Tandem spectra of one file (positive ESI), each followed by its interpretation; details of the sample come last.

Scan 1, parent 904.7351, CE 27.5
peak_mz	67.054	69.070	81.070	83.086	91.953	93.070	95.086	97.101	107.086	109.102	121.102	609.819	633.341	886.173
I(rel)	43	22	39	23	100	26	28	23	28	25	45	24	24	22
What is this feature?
Ion formula probably C58H98NO6+. Class: Glycerolipids. A better scan would help confirm this. Eluted at 18.9 min.
Peak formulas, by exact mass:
- m/z 121.102 C9H13+
- m/z 109.102 C8H13+
- m/z 107.086 C8H11+
- m/z 97.101 C7H13+
- m/z 95.086 C7H11+
- m/z 93.070 C7H9+
- m/z 83.086 C6H11+
- m/z 81.070 C6H9+
- m/z 69.070 C5H9+
- m/z 67.054 C5H7+

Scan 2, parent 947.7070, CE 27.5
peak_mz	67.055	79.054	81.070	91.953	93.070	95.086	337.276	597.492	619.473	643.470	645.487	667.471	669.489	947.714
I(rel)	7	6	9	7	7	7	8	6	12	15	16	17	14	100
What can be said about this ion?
Ion formula probably C61H96NaO6+. Eluted at 18.9 min.
Peak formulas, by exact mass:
- m/z 947.714 precursor
- m/z 597.492 C39H65O4+
- m/z 337.276 C21H37O3+
- m/z 95.086 C7H11+
- m/z 93.070 C7H9+
- m/z 81.070 C6H9+
- m/z 79.054 C6H7+
- m/z 67.055 C5H7+

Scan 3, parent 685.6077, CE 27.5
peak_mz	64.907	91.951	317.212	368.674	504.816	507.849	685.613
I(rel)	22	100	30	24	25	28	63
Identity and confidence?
Likely inorganic or metal-containing ion. Eluted at 18.8 min.

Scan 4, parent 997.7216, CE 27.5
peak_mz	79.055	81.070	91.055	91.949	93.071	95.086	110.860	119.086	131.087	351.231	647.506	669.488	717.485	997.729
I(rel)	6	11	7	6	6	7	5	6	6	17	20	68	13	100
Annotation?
Ion formula probably C65H98NaO6+. Eluted at 18.9 min.
Peak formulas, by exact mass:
- m/z 997.729 precursor
- m/z 131.087 C10H11+
- m/z 119.086 C9H11+
- m/z 95.086 C7H11+
- m/z 93.071 C7H9+
- m/z 91.055 C7H7+
- m/z 81.070 C6H9+
- m/z 79.055 C6H7+

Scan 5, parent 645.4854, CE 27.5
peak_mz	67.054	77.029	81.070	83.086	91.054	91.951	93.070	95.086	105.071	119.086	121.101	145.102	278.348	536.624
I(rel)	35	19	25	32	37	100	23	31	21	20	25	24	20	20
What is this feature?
By mass alone: 145.102 C11H13+, 121.101 C9H13+, 119.086 C9H11+, 105.071 C8H9+, 95.086 C7H11+, 93.070 C7H9+, 91.054 C7H7+, 83.086 C6H11+, 81.070 C6H9+, 67.054 C5H7+. Commonly read as 91.054 (benzyl or tropylium), though other structures fit. No confident formula. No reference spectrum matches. Eluted at 18.9 min.

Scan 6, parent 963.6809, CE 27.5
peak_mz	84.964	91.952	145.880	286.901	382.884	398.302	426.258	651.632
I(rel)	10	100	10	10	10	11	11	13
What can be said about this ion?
Ion formula probably C61H96KO6+. This ion alone may not settle the call. Much of the strong signal is not assigned to this ion. Eluted at 18.9 min.

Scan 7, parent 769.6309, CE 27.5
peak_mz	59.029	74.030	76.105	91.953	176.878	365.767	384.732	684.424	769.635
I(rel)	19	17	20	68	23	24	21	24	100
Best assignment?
Ion formula C47H86NaO6+; adduct and structure open. A better scan would help confirm this. Much of the strong signal is not assigned to this ion. Eluted at 18.8 min.

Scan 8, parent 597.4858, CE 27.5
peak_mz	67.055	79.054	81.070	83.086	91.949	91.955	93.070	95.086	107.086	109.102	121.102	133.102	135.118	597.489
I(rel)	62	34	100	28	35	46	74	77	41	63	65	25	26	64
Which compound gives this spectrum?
By mass alone: 135.118 C10H15+, 133.102 C10H13+, 121.102 C9H13+, 109.102 C8H13+, 107.086 C8H11+, 95.086 C7H11+, 93.070 C7H9+, 83.086 C6H11+, 81.070 C6H9+, 79.054 C6H7+, 67.055 C5H7+. No confident formula. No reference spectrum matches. Eluted at 18.9 min.

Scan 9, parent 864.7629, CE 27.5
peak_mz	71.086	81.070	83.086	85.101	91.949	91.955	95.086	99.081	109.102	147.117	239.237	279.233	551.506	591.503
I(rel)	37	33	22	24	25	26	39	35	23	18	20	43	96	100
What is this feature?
Ion formula probably C53H102NO7+. The call may need more than this one scan. Eluted at 18.9 min.
Peak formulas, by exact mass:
- m/z 591.503 C37H67O5+
- m/z 551.506 C35H67O4+
- m/z 279.233 C18H31O2+
- m/z 239.237 C16H31O+
- m/z 147.117 C11H15+
- m/z 109.102 C8H13+
- m/z 99.081 C6H11O+
- m/z 95.086 C7H11+
- m/z 85.101 C6H13+
- m/z 83.086 C6H11+
- m/z 81.070 C6H9+
- m/z 71.086 C5H11+

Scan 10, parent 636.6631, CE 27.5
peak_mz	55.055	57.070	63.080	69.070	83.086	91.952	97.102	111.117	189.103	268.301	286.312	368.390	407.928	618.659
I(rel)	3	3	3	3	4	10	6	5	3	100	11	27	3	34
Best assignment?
Tentatively N-[(2S,3R)-3-hydroxyoctadecan-2-yl]tetracosanamide, CCCCCCCCCCCCCCCCCCCCCCCC(=O)NC(C)C(O)CCCCCCCCCCCCCCC or a related isomer (C42H85NO2, [M+H]+). Eluted at 18.9 min.
Structure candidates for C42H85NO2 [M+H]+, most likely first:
- N-[(2S,3R)-3-hydroxyoctadecan-2-yl]tetracosanamide, CCCCCCCCCCCCCCCCCCCCCCCC(=O)NC(C)C(O)CCCCCCCCCCCCCCC (0.51)
- N-(1-hydroxyoctadecan-2-yl)tetracosanamide, CCCCCCCCCCCCCCCCCCCCCCCC(=O)NC(CO)CCCCCCCCCCCCCCCC (0.05)
- other (0.44)
Peak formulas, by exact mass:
- m/z 618.659 C42H84NO+ (loss of H2O)
- m/z 368.390 C24H50NO+
- m/z 286.312 C18H40NO+
- m/z 268.301 C18H38N+
- m/z 111.117 C8H15+
- m/z 97.102 C7H13+
- m/z 83.086 C6H11+

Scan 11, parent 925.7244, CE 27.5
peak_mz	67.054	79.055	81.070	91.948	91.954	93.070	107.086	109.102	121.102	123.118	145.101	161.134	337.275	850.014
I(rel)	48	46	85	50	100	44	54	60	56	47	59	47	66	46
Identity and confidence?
Ion formula probably C61H97O6+. Eluted at 18.9 min.
Peak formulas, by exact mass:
- m/z 337.275 C21H37O3+
- m/z 161.134 C12H17+
- m/z 145.101 C11H13+
- m/z 123.118 C9H15+
- m/z 121.102 C9H13+
- m/z 109.102 C8H13+
- m/z 107.086 C8H11+
- m/z 93.070 C7H9+
- m/z 81.070 C6H9+
- m/z 79.055 C6H7+
- m/z 67.054 C5H7+

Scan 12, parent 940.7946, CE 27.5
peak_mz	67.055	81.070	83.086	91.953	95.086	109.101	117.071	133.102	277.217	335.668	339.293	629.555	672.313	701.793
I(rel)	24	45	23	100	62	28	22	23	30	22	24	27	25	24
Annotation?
By mass alone: 133.102 C10H13+, 117.071 C9H9+, 109.101 C8H13+, 95.086 C7H11+, 83.086 C6H11+, 81.070 C6H9+, 67.055 C5H7+. No confident formula. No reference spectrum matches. Eluted at 18.9 min.

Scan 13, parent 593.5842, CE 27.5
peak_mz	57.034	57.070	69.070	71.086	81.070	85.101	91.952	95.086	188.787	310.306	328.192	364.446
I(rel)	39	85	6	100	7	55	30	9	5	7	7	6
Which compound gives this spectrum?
Tentative formulas, best first: C39H77O3+, score 0.73. The first would be C39H76O3 as [M+H]+. Under C39H77O3+: assigned ions: 95.086 C7H11+, 85.101 C6H13+, 81.070 C6H9+, 71.086 C5H11+, 69.070 C5H9+, 57.070 C4H9+, 57.034 C3H5O+. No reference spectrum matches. Eluted at 18.9 min.

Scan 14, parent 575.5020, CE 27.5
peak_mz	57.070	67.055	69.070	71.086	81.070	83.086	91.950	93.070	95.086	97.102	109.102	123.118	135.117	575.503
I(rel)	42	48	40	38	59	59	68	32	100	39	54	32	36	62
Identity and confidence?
Ion formula probably C37H67O4+. The call may need more than this one scan. Eluted at 18.9 min.
Peak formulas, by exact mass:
- m/z 575.503 precursor
- m/z 135.117 C10H15+
- m/z 123.118 C9H15+
- m/z 109.102 C8H13+
- m/z 97.102 C7H13+
- m/z 95.086 C7H11+
- m/z 93.070 C7H9+
- m/z 83.086 C6H11+
- m/z 81.070 C6H9+
- m/z 71.086 C5H11+
- m/z 69.070 C5H9+
- m/z 67.055 C5H7+
- m/z 57.070 C4H9+

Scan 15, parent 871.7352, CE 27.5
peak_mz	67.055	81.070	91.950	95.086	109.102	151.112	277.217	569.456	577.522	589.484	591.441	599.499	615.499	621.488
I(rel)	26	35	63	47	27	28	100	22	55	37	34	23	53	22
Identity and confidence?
Ion C53H100NaO7+, likely [M+Na]+ of C53H100O7; structure open. A better scan would help confirm this. The spectrum may be mixed. Eluted at 18.9 min.
Peak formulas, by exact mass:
- m/z 615.499 C37H68NaO5+
- m/z 599.499 C37H68NaO4+
- m/z 569.456 C35H62NaO4+
- m/z 151.112 C10H15O+
- m/z 109.102 C8H13+
- m/z 95.086 C7H11+
- m/z 81.070 C6H9+
- m/z 67.055 C5H7+

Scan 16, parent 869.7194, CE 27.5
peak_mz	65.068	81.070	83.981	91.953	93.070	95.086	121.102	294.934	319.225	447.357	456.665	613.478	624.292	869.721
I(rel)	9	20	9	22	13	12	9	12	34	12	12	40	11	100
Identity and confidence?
By mass alone: 121.102 C9H13+, 95.086 C7H11+, 93.070 C7H9+, 81.070 C6H9+. No confident formula. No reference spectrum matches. Eluted at 18.9 min.

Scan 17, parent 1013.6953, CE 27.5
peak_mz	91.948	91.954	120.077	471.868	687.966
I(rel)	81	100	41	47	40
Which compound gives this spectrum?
Ion formula probably C65H98KO6+. This ion alone may not settle the call. Much of the strong signal is not assigned to this ion. Eluted at 18.9 min.

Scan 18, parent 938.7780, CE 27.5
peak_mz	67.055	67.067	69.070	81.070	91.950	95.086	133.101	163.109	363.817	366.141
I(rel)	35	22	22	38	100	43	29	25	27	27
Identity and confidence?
Ion formula probably C57H105NNaO7+. This ion alone may not settle the call. Eluted at 18.8 min.
Peak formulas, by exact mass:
- m/z 163.109 C9H16NaO+
- m/z 133.101 C10H13+
- m/z 95.086 C7H11+
- m/z 81.070 C6H9+
- m/z 69.070 C5H9+
- m/z 67.055 C5H7+

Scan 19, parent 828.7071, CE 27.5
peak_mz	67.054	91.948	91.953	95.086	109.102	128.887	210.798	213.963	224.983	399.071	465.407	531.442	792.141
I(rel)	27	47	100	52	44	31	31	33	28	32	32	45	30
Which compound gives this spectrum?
Ion formula probably C52H94NO6+. Much of the strong signal is not assigned to this ion. Eluted at 18.8 min.

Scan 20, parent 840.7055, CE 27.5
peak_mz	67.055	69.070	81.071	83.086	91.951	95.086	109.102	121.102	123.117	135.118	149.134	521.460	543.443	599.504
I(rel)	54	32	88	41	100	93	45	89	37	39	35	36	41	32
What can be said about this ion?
Ion formula probably C53H94NO6+. Eluted at 18.9 min.
Peak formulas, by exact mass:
- m/z 599.504 C39H67O4+
- m/z 543.443 C35H59O4+
- m/z 521.460 C33H61O4+
- m/z 149.134 C11H17+
- m/z 135.118 C10H15+
- m/z 123.117 C9H15+
- m/z 121.102 C9H13+
- m/z 109.102 C8H13+
- m/z 95.086 C7H11+
- m/z 83.086 C6H11+
- m/z 81.071 C6H9+
- m/z 69.070 C5H9+
- m/z 67.055 C5H7+

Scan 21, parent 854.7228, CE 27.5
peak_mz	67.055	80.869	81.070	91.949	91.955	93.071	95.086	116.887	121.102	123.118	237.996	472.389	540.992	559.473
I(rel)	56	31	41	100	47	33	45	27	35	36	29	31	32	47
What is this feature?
Ion formula probably C54H96NO6+. Eluted at 18.9 min.
Peak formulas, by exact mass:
- m/z 559.473 C36H63O4+
- m/z 472.389 C31H52O3+•
- m/z 123.118 C9H15+
- m/z 121.102 C9H13+
- m/z 95.086 C7H11+
- m/z 93.071 C7H9+
- m/z 81.070 C6H9+
- m/z 67.055 C5H7+

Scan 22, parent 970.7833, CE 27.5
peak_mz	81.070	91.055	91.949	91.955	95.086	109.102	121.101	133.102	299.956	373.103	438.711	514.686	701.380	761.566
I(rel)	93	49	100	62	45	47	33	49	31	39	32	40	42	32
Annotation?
Ion formula probably C63H104NO6+. Eluted at 18.9 min.
Peak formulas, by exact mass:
- m/z 761.566 C48H75NO6+•
- m/z 133.102 C10H13+
- m/z 121.101 C9H13+
- m/z 109.102 C8H13+
- m/z 95.086 C7H11+
- m/z 91.055 C7H7+
- m/z 81.070 C6H9+

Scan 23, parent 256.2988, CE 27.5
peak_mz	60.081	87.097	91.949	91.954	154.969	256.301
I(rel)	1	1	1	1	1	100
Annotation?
Ion formula probably C17H38N+. Eluted at 18.8 min.

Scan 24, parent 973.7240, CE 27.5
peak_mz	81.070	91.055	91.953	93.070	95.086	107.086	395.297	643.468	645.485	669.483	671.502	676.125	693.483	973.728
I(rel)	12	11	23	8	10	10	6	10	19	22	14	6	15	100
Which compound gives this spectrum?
Ion formula C63H98NaO6+; adduct and structure open. Class: Glycerolipids. A better scan would help confirm this. Eluted at 18.9 min.
Peak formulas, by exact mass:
- m/z 973.728 precursor
- m/z 693.483 C45H66NaO4+
- m/z 669.483 C43H66NaO4+
- m/z 643.468 C41H64NaO4+
- m/z 395.297 C27H39O2+
- m/z 107.086 C8H11+
- m/z 95.086 C7H11+
- m/z 93.070 C7H9+
- m/z 91.055 C7H7+
- m/z 81.070 C6H9+

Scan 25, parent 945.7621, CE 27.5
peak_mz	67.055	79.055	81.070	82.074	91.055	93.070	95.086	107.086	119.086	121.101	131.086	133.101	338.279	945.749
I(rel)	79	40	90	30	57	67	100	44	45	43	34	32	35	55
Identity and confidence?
Ion formula probably C60H101N2O6+. This ion alone may not settle the call. Eluted at 18.9 min.
Peak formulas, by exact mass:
- m/z 133.101 C10H13+
- m/z 131.086 C10H11+
- m/z 121.101 C9H13+
- m/z 119.086 C9H11+
- m/z 107.086 C8H11+
- m/z 95.086 C7H11+
- m/z 93.070 C7H9+
- m/z 91.055 C7H7+
- m/z 81.070 C6H9+
- m/z 79.055 C6H7+
- m/z 67.055 C5H7+

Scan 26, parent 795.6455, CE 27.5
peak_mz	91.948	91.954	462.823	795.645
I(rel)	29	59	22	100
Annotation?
Ion formula probably C49H88NaO6+. A better scan would help confirm this. Much of the strong signal is not assigned to this ion. Eluted at 18.8 min.

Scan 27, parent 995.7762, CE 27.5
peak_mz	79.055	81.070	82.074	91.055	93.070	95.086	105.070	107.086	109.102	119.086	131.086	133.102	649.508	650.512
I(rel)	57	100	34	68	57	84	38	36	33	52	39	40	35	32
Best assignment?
By mass alone: 133.102 C10H13+, 131.086 C10H11+, 119.086 C9H11+, 109.102 C8H13+, 107.086 C8H11+, 105.070 C8H9+, 95.086 C7H11+, 93.070 C7H9+, 91.055 C7H7+, 81.070 C6H9+, 79.055 C6H7+. Commonly read as 91.055 (benzyl or tropylium), though other structures fit. No confident formula. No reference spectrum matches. Eluted at 18.9 min.

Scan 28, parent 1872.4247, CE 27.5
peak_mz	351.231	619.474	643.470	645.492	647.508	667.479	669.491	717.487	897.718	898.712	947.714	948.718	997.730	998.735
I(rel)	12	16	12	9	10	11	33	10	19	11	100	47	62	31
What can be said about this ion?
Ion formula probably C122H192NaO12+. This ion alone may not settle the call. Much of the strong signal is not assigned to this ion. Eluted at 18.9 min.

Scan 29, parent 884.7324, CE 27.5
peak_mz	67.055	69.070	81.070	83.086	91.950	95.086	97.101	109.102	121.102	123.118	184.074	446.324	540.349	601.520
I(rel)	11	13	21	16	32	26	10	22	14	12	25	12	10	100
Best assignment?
By mass alone: 123.118 C9H15+, 121.102 C9H13+, 109.102 C8H13+, 97.101 C7H13+, 95.086 C7H11+, 83.086 C6H11+, 81.070 C6H9+, 69.070 C5H9+, 67.055 C5H7+. No confident formula. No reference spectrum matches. Eluted at 18.9 min.

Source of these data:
Organism: Mus musculus
MS platform: Thermo Q Exactive Orbitrap
Study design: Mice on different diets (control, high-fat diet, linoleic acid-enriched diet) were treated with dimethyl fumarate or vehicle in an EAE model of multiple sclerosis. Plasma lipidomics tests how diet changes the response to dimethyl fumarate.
Material: blood plasma
Medium: control diet
Treatment: vehicle
Sample metadata: diet: ctrl; chromatography: Reversed phase; Thermo Acclaim C30 (150 x 2.1mm,3um)
Study: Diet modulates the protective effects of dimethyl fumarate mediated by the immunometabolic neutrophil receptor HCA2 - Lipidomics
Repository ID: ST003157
